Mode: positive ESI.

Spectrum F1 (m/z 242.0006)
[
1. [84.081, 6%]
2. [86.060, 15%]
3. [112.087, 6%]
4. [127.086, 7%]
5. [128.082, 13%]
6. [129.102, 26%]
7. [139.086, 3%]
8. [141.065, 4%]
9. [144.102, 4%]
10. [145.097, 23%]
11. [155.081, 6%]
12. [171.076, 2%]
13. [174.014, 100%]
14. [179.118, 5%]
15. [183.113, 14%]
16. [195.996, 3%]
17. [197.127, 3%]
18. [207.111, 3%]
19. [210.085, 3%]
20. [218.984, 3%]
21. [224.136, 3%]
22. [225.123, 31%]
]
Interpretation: No formula scored well. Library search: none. RT 0.3 min.

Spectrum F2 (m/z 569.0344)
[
1. [84.081, 8%] C5H10N+
2. [86.060, 23%] C4H8NO+
3. [86.096, 47%] C5H12N+
4. [108.044, 22%] C6H6NO+
5. [110.071, 18%] C5H8N3+
6. [115.087, 8%] C5H11N2O+
7. [116.070, 4%] C5H10NO2+
8. [120.081, 45%] C8H10N+
9. [127.086, 26%] C6H11N2O+
10. [129.066, 3%]
11. [129.102, 10%] C6H13N2O+
12. [136.075, 9%] C8H10NO+
13. [143.082, 4%] C6H11N2O2+
14. [143.118, 4%]
15. [155.081, 11%]
16. [156.011, 100%]
17. [169.133, 4%]
18. [171.077, 13%] C7H11N2O3+
19. [183.149, 3%]
20. [189.087, 12%] C7H13N2O4+
21. [285.020, 68%]
22. [294.178, 3%]
]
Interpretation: Tentative composition C20H19Cl2N8O4S2+. This ion alone may not settle the call. RT 2.3 min.

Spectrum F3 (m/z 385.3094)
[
1. [81.070, 35%] C6H9+
2. [83.086, 9%] C6H11+
3. [93.070, 11%] C7H9+
4. [95.085, 24%] C7H11+
5. [97.101, 5%] C7H13+
6. [105.070, 5%] C8H9+
7. [107.085, 15%] C8H11+
8. [109.101, 11%] C8H13+
9. [120.057, 3%]
10. [121.101, 22%] C9H13+
11. [123.116, 8%] C9H15+
12. [135.117, 51%] C10H15+
13. [137.132, 5%] C10H17+
14. [149.132, 14%] C11H17+
15. [163.148, 26%] C12H19+
16. [165.163, 3%]
17. [177.163, 3%]
18. [184.073, 5%]
19. [191.179, 9%] C14H23+
20. [247.242, 100%] C18H31+
21. [357.314, 10%] C25H41O+ loss of CO
22. [385.311, 20%] C26H41O2+ precursor
]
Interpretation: Tentative composition C26H41O2+. RT 6.6 min.

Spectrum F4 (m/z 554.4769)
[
1. [81.070, 18%] C6H9+
2. [83.085, 5%] C6H11+
3. [94.963, 4%]
4. [95.086, 6%] C7H11+
5. [107.085, 6%] C8H11+
6. [109.101, 7%] C8H13+
7. [119.086, 4%] C9H11+
8. [217.879, 4%]
9. [252.269, 8%] C17H34N+
10. [264.268, 100%] C18H34N+
11. [282.279, 5%] C18H36NO+
12. [284.262, 4%]
13. [285.010, 6%]
14. [355.070, 6%]
15. [488.444, 6%] C32H58NO2+ loss of CH6O3
16. [536.468, 6%] C33H62NO4+ loss of H2O
]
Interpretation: Tentatively the lipid Cer 33:2;O4 (C33H63NO5, [M+H]+). RT 6.8 min.

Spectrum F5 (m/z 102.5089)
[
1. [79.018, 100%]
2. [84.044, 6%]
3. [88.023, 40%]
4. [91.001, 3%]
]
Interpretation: No formula scored well. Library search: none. RT 9.8 min.

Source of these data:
Source: Homo sapiens
Mass spectrometer: Q Exactive
Preparation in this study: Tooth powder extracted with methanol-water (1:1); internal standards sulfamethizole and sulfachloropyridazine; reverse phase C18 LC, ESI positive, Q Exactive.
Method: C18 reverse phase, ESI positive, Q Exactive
Clinical group: no disease reported
Material: tooth powder
Extract: methanol-water (1:1)
Title: phase2 1000 teeth
MassIVE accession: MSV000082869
